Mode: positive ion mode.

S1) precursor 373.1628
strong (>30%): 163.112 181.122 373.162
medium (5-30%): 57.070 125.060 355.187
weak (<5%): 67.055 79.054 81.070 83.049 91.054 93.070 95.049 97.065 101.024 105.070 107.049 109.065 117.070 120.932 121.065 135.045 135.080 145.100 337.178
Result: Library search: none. No confident formula. Low-mass fragments fit 163.112 C11H15O+, 135.080 C9H11O+, 125.060 C7H9O2+, 121.065 C8H9O+, 109.065 C7H9O+, 107.049 C7H7O+, 105.070 C8H9+, 97.065 C6H9O+, 95.049 C6H7O+, 93.070 C7H9+, 91.054 C7H7+, 83.049 C5H7O+, 81.070 C6H9+. Retention 246 s.

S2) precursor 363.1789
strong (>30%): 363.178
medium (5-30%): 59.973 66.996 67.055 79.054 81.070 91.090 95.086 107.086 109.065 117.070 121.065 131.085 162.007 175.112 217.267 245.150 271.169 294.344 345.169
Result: Best ion formula, uncertain: C18H28NaO6+. A better scan would help confirm this. Confidence 0.75. Retention 227 s.
Assigned peaks: 363.178 = C18H28NaO6+ precursor; 271.169 = C18H23O2+; 245.150 = C14H22NaO2+; 175.112 = C12H15O+; 131.085 = C10H11+; 121.065 = C8H9O+; 117.070 = C9H9+; 109.065 = C7H9O+; 107.086 = C8H11+; 95.086 = C7H11+; 81.070 = C6H9+; 79.054 = C6H7+; 67.055 = C5H7+

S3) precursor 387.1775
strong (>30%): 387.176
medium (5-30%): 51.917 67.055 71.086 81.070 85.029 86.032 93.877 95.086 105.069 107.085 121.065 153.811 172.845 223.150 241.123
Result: Best ion formula, uncertain: C20H28NaO6+. Confidence 0.84. Retention 253 s.
Assigned peaks: 387.176 = C20H28NaO6+ precursor; 241.123 = C16H17O2+; 121.065 = C8H9O+; 107.085 = C8H11+; 105.069 = C8H9+; 95.086 = C7H11+; 85.029 = C4H5O2+; 81.070 = C6H9+; 71.086 = C5H11+; 67.055 = C5H7+

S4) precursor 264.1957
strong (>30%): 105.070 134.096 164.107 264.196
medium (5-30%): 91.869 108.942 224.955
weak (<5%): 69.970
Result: Ion C16H26NO2+, likely [M+H]+ of C16H25NO2; structure open. Confidence 0.87. Retention 231 s.
Assigned peaks: 264.196 = C16H26NO2+ precursor; 164.107 = C10H14NO+; 134.096 = C9H12N+; 105.070 = C8H9+

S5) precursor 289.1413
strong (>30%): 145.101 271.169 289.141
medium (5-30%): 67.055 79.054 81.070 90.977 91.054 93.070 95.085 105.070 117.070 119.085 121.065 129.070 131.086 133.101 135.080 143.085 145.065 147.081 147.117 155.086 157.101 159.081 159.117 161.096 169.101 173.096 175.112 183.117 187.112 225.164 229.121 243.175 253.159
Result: Ion C15H22NaO4+, likely [M+Na]+ of C15H22O4; structure open. Confidence 0.92. Retention 254 s.
Assigned peaks: 289.141 = C15H22NaO4+ precursor; 229.121 = C13H18NaO2+; 187.112 = C13H15O+; 183.117 = C14H15+; 175.112 = C12H15O+; 173.096 = C12H13O+; 169.101 = C13H13+; 161.096 = C11H13O+; 159.117 = C12H15+; 159.081 = C11H11O+; 157.101 = C12H13+; 155.086 = C12H11+; 147.117 = C11H15+; 147.081 = C10H11O+; 145.101 = C11H13+; 145.065 = C10H9O+; 143.085 = C11H11+; 135.080 = C9H11O+; 133.101 = C10H13+; 131.086 = C10H11+; 129.070 = C10H9+; 121.065 = C8H9O+; 119.085 = C9H11+; 117.070 = C9H9+; 105.070 = C8H9+; 95.085 = C7H11+; 93.070 = C7H9+; 91.054 = C7H7+; 81.070 = C6H9+; 79.054 = C6H7+; 67.055 = C5H7+

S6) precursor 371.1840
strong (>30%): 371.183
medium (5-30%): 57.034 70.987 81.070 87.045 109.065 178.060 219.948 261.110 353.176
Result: Best ion formula, uncertain: C20H28NaO5+. A better scan would help confirm this. Confidence 0.71. Retention 233 s.
Assigned peaks: 371.183 = C20H28NaO5+ precursor; 261.110 = C13H18NaO4+; 109.065 = C7H9O+; 87.045 = C4H7O2+; 81.070 = C6H9+; 57.034 = C3H5O+

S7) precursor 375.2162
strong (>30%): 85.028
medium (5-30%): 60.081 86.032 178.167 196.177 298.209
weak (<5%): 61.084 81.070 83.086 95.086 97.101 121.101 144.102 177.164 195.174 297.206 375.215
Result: Best ion formula, uncertain: C22H31O5+. Another ion of the same compound would help confirm this. Confidence 0.81. Retention 246 s.
Assigned peaks: 375.215 = C22H31O5+ precursor; 85.028 = C4H5O2+

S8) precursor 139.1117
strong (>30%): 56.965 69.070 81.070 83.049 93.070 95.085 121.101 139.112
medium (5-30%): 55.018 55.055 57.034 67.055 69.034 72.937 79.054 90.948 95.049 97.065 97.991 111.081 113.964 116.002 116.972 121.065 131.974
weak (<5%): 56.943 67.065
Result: Composition C9H15O+; not identified further. Confidence 1.00. Retention 225 s.
Possible structures (probability): Trans,cis-2,6-Nonadienal, CCC=CCCC=CC=O as [M+H]+ 10%; 4-Hydroxynonenal, CCCCCC(O)C=CC=O as [M+H-H2O]+ 5%; 2-prop-2-enylcyclohexan-1-one, C=CCC1CCCCC1=O as [M+H]+ 3%; none of these 82%
Assigned peaks: 139.112 = C9H15O+ precursor; 121.101 = C9H13+; 111.081 = C7H11O+; 97.065 = C6H9O+; 95.085 = C7H11+; 95.049 = C6H7O+; 93.070 = C7H9+; 83.049 = C5H7O+; 81.070 = C6H9+; 79.054 = C6H7+; 69.070 = C5H9+; 69.034 = C4H5O+; 67.055 = C5H7+; 57.034 = C3H5O+; 55.055 = C4H7+; 55.018 = C3H3O+

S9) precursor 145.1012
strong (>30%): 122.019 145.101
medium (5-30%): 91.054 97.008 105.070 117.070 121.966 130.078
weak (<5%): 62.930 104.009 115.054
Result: Composition C11H13+; not identified further. Some main peaks are unassigned, so the spectrum may be mixed. Retention 254 s.

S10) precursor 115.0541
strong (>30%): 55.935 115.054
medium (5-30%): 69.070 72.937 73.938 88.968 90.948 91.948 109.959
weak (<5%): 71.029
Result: Reads as inorganic or metal-containing ion. Confidence 0.80. Retention 212 s.

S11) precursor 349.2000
strong (>30%): 81.070 109.065 121.065 331.190 349.199
medium (5-30%): 55.055 67.055 69.070 79.054 81.034 91.054 93.070 95.049 95.085 105.070 107.049 107.086 117.070 131.085 133.101 137.060 143.086 147.080 149.060 149.096 151.112 161.097 165.128 179.107 187.112 191.107 193.122 205.122 219.103 285.186 313.180
Result: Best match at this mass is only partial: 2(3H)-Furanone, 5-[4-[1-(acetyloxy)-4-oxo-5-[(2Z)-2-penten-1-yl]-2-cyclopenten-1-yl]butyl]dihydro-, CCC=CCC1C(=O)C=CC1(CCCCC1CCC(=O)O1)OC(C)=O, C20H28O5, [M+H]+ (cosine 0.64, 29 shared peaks). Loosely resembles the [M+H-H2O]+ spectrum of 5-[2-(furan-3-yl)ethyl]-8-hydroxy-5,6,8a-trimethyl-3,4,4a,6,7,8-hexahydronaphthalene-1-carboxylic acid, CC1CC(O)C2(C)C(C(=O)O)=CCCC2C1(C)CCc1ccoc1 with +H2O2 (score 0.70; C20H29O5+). Formula candidates: C20H29O5+ (96% of fragment height). Under C20H29O5+: main product ions: 331.190 C20H27O4+, 313.180 C20H25O3+, 285.186 C19H25O2+, 205.122 C13H17O2+, 193.122 C12H17O2+, 191.107 C12H15O2+, 187.112 C13H15O+, 179.107 C11H15O2+, 165.128 C11H17O+, 161.097 C11H13O+, 151.112 C10H15O+, 149.096 C10H13O+, 149.060 C9H9O2+, 147.080 C10H11O+, 143.086 C11H11+, 137.060 C8H9O2+, 133.101 C10H13+, 131.085 C10H11+, 121.065 C8H9O+, 117.070 C9H9+, 109.065 C7H9O+, 107.086 C8H11+, 107.049 C7H7O+, 105.070 C8H9+, 95.085 C7H11+, 95.049 C6H7O+, 93.070 C7H9+, 91.054 C7H7+, 81.070 C6H9+, 81.034 C5H5O+, 79.054 C6H7+, 69.070 C5H9+, 67.055 C5H7+, 55.055 C4H7+. Neutral losses: H2O to 331.190, 2 H2O to 313.180. Retention 254 s.

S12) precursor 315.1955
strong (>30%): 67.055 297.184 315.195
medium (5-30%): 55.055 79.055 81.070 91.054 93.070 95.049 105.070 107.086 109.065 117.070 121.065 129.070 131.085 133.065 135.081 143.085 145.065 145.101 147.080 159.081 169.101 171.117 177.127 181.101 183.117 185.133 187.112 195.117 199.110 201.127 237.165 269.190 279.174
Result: Composition C20H27O3+; not identified further. Confidence 1.00. Retention 234 s.
Possible structures for C20H28O4 [M+H-H2O]+ (probability): Delta(12)-prostaglandin J3, CCC=CCC(O)CC=C1C(=O)C=CC1CC=CCCCC(=O)O 10%; Prostaglandin A3, CCC=CCC(O)C=CC1C=CC(=O)C1CC=CCCCC(=O)O 8%; none of these 82%
Assigned peaks: 315.195 = C20H27O3+ precursor; 279.174 = C20H23O+; 269.190 = C19H25O+; 201.127 = C14H17O+; 195.117 = C15H15+; 187.112 = C13H15O+; 185.133 = C14H17+; 183.117 = C14H15+; 181.101 = C14H13+; 177.127 = C12H17O+; 171.117 = C13H15+; 169.101 = C13H13+; 159.081 = C11H11O+; 147.080 = C10H11O+; 145.101 = C11H13+; 145.065 = C10H9O+; 143.085 = C11H11+; 135.081 = C9H11O+; 133.065 = C9H9O+; 131.085 = C10H11+; 129.070 = C10H9+; 121.065 = C8H9O+; 117.070 = C9H9+; 109.065 = C7H9O+; 107.086 = C8H11+; 105.070 = C8H9+; 95.049 = C6H7O+; 93.070 = C7H9+; 91.054 = C7H7+; 81.070 = C6H9+; 79.055 = C6H7+; 67.055 = C5H7+; 55.055 = C4H7+

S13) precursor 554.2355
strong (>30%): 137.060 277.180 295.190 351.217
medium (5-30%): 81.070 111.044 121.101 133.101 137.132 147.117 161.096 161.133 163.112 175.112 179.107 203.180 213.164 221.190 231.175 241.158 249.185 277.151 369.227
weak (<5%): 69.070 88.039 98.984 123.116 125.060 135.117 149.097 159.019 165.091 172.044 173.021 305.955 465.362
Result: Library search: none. Formula candidates: C23H41NO12P+ (100% of fragment height); C28H37NNaO9+ (100% of fragment height). Low-mass fragments fit 161.133 C12H17+, 147.117 C11H15+, 137.132 C10H17+, 137.060 C8H9O2+, 133.101 C10H13+, 121.101 C9H13+, 111.044 C6H7O2+, 81.070 C6H9+. Retention 233 s.

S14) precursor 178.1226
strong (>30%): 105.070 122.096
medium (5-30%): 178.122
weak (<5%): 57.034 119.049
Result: [M+H]+ of C11H15NO, probably N-Phenethylpropionamide, CCC(=O)NCCc1ccccc1. Confidence 0.77. Retention 210 s.
Possible structures for C11H15NO [M+H]+ (probability): N-Phenethylpropionamide, CCC(=O)NCCc1ccccc1 77%; none of these 23%
Assigned peaks: 178.122 = C11H16NO+ precursor; 122.096 = C8H12N+; 105.070 = C8H9+

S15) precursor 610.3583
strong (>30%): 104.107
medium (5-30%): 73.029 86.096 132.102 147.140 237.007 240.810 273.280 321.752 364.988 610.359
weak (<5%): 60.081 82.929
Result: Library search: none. Formula candidates: C32H52NO10+ (64% of fragment height). Under C32H52NO10+: main product ions: 273.280 C17H37O2+, 73.029 C3H5O2+. Retention 245 s.

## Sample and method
Source given for the study: environmental samples
Instrument: Q Exactive
Preparation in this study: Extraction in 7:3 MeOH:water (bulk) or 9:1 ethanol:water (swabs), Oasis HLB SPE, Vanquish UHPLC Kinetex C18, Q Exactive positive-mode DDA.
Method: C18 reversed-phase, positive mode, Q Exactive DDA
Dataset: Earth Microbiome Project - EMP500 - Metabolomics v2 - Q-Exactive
